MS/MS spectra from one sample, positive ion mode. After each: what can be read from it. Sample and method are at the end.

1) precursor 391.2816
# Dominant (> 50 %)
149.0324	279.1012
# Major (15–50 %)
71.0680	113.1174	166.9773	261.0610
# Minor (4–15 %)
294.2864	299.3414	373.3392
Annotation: Ion formula probably C24H39O4+. This scan alone may not settle the call. Some main peaks are unassigned, so the spectrum may be mixed. RT = 60.3 min

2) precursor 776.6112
# Dominant (> 50 %)
184.0360 [C4H11NO5P+]
# Major (15–50 %)
733.5191
# Minor (4–15 %)
392.2726	591.5618	635.6269
Annotation: A weak lead: PC 35:0, C43H86NO8P, [M+H]+. This scan alone may not settle the call. (p = 0.67). RT = 60.3 min

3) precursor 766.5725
# Dominant (> 50 %)
406.2723 [C27H36NO2+]
# Major (15–50 %)
361.3001	748.5574 [C44H79NO6P+]
# Minor (4–15 %)
184.0363 [C4H11NO5P+]	378.3246	389.3263	392.3030	581.6262	625.6512
Annotation: A weak lead: PC 36:3, C44H82NO8P, [M+H-H2O]+. This scan alone may not settle the call. (p = 0.56). RT = 60.5 min

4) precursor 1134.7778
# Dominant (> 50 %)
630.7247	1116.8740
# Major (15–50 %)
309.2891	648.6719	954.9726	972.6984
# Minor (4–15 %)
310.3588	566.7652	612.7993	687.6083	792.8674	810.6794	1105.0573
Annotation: Ion formula probably C60H112NO18+. This scan alone may not settle the call. RT = 60.5 min

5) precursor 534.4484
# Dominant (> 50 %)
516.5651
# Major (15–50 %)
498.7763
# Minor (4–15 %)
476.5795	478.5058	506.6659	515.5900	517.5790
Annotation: Composition C33H60NO4+; not identified further. This scan alone may not settle the call. RT = 60.6 min

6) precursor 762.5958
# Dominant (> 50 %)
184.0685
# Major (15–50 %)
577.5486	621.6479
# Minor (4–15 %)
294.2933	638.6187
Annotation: Composition C42H85NO8P+; not identified further. Some main peaks are unassigned, so the spectrum may be mixed. RT = 60.7 min

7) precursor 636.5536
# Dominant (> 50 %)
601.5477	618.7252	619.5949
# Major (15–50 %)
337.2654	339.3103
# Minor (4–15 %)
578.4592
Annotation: Ion formula probably C39H74NO5+. RT = 60.7 min

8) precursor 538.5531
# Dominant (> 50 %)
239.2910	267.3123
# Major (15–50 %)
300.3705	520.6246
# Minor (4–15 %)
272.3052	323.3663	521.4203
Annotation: Composition C35H72NO2+; not identified further. This scan alone may not settle the call. Some main peaks are unassigned, so the spectrum may be mixed. RT = 60.7 min

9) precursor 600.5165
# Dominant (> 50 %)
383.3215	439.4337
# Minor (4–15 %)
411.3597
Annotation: Ion formula probably C35H70NO6+. RT = 60.7 min

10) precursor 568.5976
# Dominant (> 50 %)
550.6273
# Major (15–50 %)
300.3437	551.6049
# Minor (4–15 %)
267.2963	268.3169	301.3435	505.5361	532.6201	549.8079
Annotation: Reads as inorganic or metal-containing ion. (p = 0.65). RT = 60.8 min

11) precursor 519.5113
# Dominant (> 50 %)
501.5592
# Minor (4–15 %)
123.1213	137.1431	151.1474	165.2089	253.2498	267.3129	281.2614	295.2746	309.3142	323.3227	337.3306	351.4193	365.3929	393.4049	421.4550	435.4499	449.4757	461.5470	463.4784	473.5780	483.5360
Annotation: Ion formula probably C35H67O2+. This scan alone may not settle the call. Some main peaks are unassigned, so the spectrum may be mixed. RT = 60.8 min

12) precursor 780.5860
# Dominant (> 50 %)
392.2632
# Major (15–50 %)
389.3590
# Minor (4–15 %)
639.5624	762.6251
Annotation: Ion formula probably C45H83NO7P+. RT = 60.9 min

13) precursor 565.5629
# Dominant (> 50 %)
282.2780 [C18H36NO+]	310.3090 [C20H40NO+]
# Major (15–50 %)
281.2940 [C18H37N2+]	299.3045 [C18H39N2O+]	309.3252 [C20H41N2+]	327.3355 [C20H43N2O+]
# Minor (4–15 %)
565.5656 [precursor]
Annotation: Likely N-[2-(hexadecanoylamino)ethyl]octadecanamide, CCCCCCCCCCCCCCCCCC(=O)NCCNC(=O)CCCCCCCCCCCCCCC or a close isomer (C36H72N2O2, [M+H]+). (p = 0.73). RT = 61.0 min.
Structure candidates for C36H72N2O2 [M+H]+, most likely first: N-[2-(hexadecanoylamino)ethyl]octadecanamide, CCCCCCCCCCCCCCCCCC(=O)NCCNC(=O)CCCCCCCCCCCCCCC 0.73; other 0.27

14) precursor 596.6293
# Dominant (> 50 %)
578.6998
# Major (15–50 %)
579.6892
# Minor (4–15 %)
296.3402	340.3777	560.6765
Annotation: Ion formula probably C39H82NO2+. This scan alone may not settle the call. RT = 61.2 min

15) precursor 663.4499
# Dominant (> 50 %)
551.3264 [C34H48O4P+]	607.3884 [C38H56O4P+]
# Major (15–50 %)
495.2635 [C30H40O4P+]	663.4507 [precursor]
Annotation: Likely Tris(2,4-di-tert-butylphenyl)phosphate, CC(C)(C)c1ccc(OP(=O)(Oc2ccc(C(C)(C)C)cc2C(C)(C)C)Oc2ccc(C(C)(C)C)cc2C(C)(C)C)c(C(C)(C)C)c1 (C42H63O4P, [M+H]+). Likely class: Organic phosphoric acids and derivatives. (p = 0.78). RT = 61.2 min.
Structure candidates for C42H63O4P [M+H]+, most likely first: Tris(2,4-di-tert-butylphenyl)phosphate, CC(C)(C)c1ccc(OP(=O)(Oc2ccc(C(C)(C)C)cc2C(C)(C)C)Oc2ccc(C(C)(C)C)cc2C(C)(C)C)c(C(C)(C)C)c1 0.78; other 0.22

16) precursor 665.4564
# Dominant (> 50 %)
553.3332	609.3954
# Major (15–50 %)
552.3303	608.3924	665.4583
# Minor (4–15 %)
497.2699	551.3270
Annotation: Ion formula probably C42H64O4P+. What was isolated is the M+2 isotope of that ion. RT = 61.2 min

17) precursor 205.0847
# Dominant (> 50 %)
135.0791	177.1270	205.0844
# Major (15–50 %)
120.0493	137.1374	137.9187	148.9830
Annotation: Ion formula probably C12H13O3+. This scan alone may not settle the call. RT = 61.3 min

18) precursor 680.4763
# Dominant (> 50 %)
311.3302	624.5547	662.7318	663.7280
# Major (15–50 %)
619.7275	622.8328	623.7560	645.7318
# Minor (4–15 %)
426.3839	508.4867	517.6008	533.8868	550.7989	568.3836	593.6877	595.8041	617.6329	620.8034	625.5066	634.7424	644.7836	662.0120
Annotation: Ion formula probably C42H67NO4P+. This ion alone may not settle the call. Some main peaks are unassigned, so the spectrum may be mixed. RT = 61.3 min

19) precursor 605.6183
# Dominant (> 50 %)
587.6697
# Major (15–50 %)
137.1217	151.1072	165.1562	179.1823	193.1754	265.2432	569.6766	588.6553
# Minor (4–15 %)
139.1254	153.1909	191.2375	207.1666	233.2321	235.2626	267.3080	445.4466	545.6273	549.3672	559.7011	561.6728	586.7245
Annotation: Ion formula probably C41H81O2+. This scan alone may not settle the call. Some main peaks are unassigned, so the spectrum may be mixed. RT = 61.3 min

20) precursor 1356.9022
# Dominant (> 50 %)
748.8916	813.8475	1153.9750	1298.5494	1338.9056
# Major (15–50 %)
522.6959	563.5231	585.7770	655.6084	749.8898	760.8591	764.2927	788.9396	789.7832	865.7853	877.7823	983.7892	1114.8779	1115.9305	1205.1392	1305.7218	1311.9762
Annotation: Ion formula probably C68H130N3O23+. This ion alone may not settle the call. Some main peaks are unassigned, so the spectrum may be mixed. RT = 61.4 min

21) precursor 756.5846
# Dominant (> 50 %)
364.2540	390.3029
# Major (15–50 %)
367.3363	393.2991 [C24H41O4+]	418.3005	615.5784 [C38H80O3P+]	738.6376
# Minor (4–15 %)
339.2757	392.2567 [C26H34NO2+]	444.3039	446.2523
Annotation: Probably PE O-38:3, C43H82NO7P, as [M+H]+. (p = 0.76). RT = 61.5 min

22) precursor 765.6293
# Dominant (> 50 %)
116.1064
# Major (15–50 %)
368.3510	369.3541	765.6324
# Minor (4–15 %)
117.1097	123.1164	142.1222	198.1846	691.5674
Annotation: Fragments with one fitting formula: 142.1222 C8H16NO+, 123.1164 C9H15+, 116.1064 C6H14NO+. RT = 61.5 min

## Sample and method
Organism: Homo sapiens
Acquired on: LTQ Orbitrap Velos
Preparation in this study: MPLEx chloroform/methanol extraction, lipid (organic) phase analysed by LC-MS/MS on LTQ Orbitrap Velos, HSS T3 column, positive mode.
Treatment: icMERS-CoV infection
Time: 48 h
Extract: MPLEx chloroform phase (lipids)
Material: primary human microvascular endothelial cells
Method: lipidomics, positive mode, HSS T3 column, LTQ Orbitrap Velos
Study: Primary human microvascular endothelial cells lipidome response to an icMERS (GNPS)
